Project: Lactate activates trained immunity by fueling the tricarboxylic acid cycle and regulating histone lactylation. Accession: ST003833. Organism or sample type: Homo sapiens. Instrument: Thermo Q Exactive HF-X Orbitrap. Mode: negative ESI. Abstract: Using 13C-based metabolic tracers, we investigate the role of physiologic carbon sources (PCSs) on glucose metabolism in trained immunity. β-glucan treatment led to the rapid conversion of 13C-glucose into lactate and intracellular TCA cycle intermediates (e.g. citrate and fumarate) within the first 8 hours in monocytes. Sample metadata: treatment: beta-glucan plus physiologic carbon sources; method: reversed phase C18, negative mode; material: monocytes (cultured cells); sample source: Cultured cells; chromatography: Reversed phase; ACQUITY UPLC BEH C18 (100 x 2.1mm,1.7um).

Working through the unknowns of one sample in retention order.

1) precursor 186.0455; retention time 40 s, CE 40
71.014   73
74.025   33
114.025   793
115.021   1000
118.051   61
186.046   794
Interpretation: No confident formula. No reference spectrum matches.

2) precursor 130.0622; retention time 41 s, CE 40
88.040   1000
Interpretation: C4H8N3O2-; most likely C4H9N3O2 as [M-H]-. No structure assigned. Class: Carboxylic acids and derivatives. A better scan would help confirm this.
Candidates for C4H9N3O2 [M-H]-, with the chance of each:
  Creatine, CN(CC(=O)O)C(=N)N 25%
  2-carbamimidamidopropanoic acid, CC(NC(=N)N)C(=O)O 12%
  something else 63%
Assigned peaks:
  88.040 C3H6NO2- (loss of CH2N2)

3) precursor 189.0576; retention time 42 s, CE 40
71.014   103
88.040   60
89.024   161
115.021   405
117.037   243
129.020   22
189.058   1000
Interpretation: Candidate ion formulas, none certain: C8H13O3S- (score 0.33, explains 78%). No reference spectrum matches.

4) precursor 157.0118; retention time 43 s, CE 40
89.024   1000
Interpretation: Tentative composition C5H2N4NaO-. This ion alone may not settle the call. Some main peaks are unassigned, so the spectrum may be mixed.

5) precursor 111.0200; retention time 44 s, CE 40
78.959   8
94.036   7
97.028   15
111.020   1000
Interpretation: Tentative composition C4H3N2O2-.

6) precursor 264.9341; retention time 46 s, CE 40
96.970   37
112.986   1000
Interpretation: Reads as inorganic or metal-containing ion.

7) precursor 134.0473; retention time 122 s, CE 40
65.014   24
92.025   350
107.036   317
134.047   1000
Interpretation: [M-H]- of C5H5N5; best candidate, uncertain: Adenine, Nc1nc[nH]c2ncnc1-2. A better scan would help confirm this.
Candidates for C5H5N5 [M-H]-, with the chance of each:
  Adenine, Nc1nc[nH]c2ncnc1-2 63%
  1H-Pyrazolo[3,4-d]pyrimidin-4-amine, Nc1ncnc2[nH]ncc12 5%
  something else 32%
Assigned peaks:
  134.047 C5H4N5- precursor
  107.036 C4H3N4- (loss of HCN)
  92.025 C4H2N3- (loss of CH2N2)
  65.014 C3HN2- (loss of C2H3N3)

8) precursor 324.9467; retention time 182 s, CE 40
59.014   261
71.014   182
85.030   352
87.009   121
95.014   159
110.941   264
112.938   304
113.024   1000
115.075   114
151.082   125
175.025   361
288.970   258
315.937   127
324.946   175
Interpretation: Tentative composition C8H10Cl3O7-. The selected precursor is its M+2 isotope peak.

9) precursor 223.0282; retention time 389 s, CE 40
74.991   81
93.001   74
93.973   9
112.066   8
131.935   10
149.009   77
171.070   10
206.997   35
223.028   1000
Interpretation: Candidate ion formulas, none certain: C7H11O6S- (score 0.73, explains 79%). If right, neutral C7H12O6S, [M-H]-. Under C7H11O6S-: fragments: 206.997 C6H7O6S-, 149.009 C4H5O6-, 93.001 C2H5O2S-, 74.991 C2H3OS-. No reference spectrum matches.

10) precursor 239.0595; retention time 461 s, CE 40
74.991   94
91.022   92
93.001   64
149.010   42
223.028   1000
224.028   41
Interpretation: Candidate ion formulas, none certain: C8H15O6S- (score 0.85, explains 85%). If right, neutral C8H16O6S, [M-H]-. Under C8H15O6S-: assigned ions: 223.028 C7H11O6S-, 149.010 C4H5O6-, 93.001 C2H5O2S-, 91.022 C3H7OS-, 74.991 C2H3OS-. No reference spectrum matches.

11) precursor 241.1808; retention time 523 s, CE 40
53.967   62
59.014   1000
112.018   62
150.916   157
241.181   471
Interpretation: Tentative composition C14H25O3-.
Assigned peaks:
  241.181 C14H25O3- precursor
  59.014 C2H3O2-

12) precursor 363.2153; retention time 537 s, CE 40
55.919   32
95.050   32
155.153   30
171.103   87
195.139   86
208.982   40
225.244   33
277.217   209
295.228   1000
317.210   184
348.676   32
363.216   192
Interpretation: Tentative composition C19H32NaO5-. This ion alone may not settle the call.
Assigned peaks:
  363.216 C19H32NaO5- precursor
  317.210 C18H30NaO3- (loss of CH2O2)
  195.139 C12H19O2-
  171.103 C9H15O3-

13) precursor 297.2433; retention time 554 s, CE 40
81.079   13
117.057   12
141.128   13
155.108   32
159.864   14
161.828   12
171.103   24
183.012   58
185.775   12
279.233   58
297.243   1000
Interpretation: [M-H]- of C18H34O3; best candidate, uncertain: FA 18:1+1O, CCCCCCCCC1OC1CCCCCCCC(=O)O. Class: Fatty Acyls.
Candidates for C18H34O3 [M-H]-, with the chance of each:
  FA 18:1+1O, CCCCCCCCC1OC1CCCCCCCC(=O)O 61%
  8-(4-heptyloxetan-2-yl)octanoic acid, CCCCCCCC1CC(CCCCCCCC(=O)O)O1 8%
  something else 31%
Assigned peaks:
  297.243 C18H33O3- precursor
  279.233 C18H31O2- (loss of H2O)
  171.103 C9H15O3-
  155.108 C9H15O2-
  141.128 C9H17O-
  117.057 C5H9O3-

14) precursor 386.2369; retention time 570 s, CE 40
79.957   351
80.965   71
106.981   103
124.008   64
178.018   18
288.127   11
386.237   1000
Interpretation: A weak lead: FA 18:2 amide of taurine, C20H37NO4S, [M-H]-.
Assigned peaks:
  386.237 C20H36NO4S- precursor
  178.018 C5H8NO4S-
  124.008 C2H6NO3S-
  106.981 C2H3O3S-
  80.965 HO3S-

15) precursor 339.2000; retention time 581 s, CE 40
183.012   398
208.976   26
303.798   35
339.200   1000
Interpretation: Candidate ion formulas, none certain: C19H31O3S- (score 0.50, explains 50%). If right, neutral C19H32O3S, [M-H]-. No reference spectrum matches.

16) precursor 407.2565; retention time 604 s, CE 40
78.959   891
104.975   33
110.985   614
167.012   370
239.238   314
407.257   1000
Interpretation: Composition C20H40O6P-; not identified further. A better scan would help confirm this.
Assigned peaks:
  407.257 C20H40O6P- precursor
  239.238 C16H31O-
  167.012 C4H8O5P-
  110.985 CH4O4P-
  78.959 O3P-

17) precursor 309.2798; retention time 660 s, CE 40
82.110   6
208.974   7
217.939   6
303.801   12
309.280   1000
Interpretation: Tentative composition C20H37O2-.

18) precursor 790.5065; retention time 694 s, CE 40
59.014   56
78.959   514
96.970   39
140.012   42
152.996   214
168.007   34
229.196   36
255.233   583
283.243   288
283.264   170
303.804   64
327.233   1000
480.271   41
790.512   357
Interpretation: C44H73NO9P-; most likely C44H74NO9P as [M-H]-. No structure assigned. Class: Glycerophospholipids.
Candidates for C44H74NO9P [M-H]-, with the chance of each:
  CCC=CCC=CCC=CCC=CCC=CCC=CCCC(=O)OC(COC(=O)CCCCCCCCCCCCCCC)COP(=O)(O)OCCNC=O (in silico) 9%
  CCC=CCC=CCC=CCC=CCC=CCC=CCCC(=O)OCC(COP(=O)(O)OCCNC(=O)CCCCCCCCCCCCC)OC(=O)CC 3%
  something else 88%
Assigned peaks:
  790.512 C44H73NO9P- precursor
  283.264 C18H35O2-
  283.243 C21H31-
  255.233 C16H31O2-
  152.996 C3H6O5P-
  140.012 C2H7NO4P-
  78.959 O3P-
  59.014 C2H3O2-

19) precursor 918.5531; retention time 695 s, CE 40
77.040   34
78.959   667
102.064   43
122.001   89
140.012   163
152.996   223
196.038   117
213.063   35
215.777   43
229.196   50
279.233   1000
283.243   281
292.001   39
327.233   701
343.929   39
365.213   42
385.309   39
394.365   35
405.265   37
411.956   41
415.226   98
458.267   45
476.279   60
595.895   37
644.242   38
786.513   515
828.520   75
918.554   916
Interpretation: Tentative composition C50H81NO12P-.
Assigned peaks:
  918.554 C50H81NO12P- precursor
  283.243 C21H31-
  279.233 C18H31O2-
  229.196 C17H25-
  196.038 C5H11NO5P-
  152.996 C3H6O5P-
  140.012 C2H7NO4P-
  122.001 C2H5NO3P-
  78.959 O3P-
